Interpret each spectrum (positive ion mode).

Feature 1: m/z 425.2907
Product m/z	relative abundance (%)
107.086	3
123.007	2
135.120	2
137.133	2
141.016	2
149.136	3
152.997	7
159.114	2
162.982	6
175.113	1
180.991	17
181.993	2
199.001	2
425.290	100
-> Small ions: 137.133 C10H17+, 107.086 C8H11+. RT 492 s.

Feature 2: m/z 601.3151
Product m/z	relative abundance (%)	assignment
179.070	10	C10H11O3+
259.036	11
315.099	31
316.104	5
443.184	3
471.179	9
472.184	2
499.247	9	C25H40O8P+
501.263	4	C25H42O8P+
527.241	14	C24H41NaO9P+ (C4H10O lost)
528.245	4
545.253	14
546.255	4
601.316	100	C28H51NaO10P+ precursor
-> Likely formula C28H51O10P ([M+Na]+, ion C28H51NaO10P+). Confidence 0.85. RT 492 s.

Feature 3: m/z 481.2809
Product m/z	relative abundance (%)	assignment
95.086	2	C7H11+
111.080	2	C7H11O+
383.334	2
425.217	12	C20H34NaO8+ (C4H8 lost)
426.223	3
443.350	2
479.346	10
481.281	100	C24H42NaO8+ precursor
-> Likely formula C24H42O8 ([M+Na]+, ion C24H42NaO8+). This ion alone may not settle the call. Confidence 0.77. RT 495 s.

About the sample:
Species: Homo sapiens
Instrument: maXis
Preparation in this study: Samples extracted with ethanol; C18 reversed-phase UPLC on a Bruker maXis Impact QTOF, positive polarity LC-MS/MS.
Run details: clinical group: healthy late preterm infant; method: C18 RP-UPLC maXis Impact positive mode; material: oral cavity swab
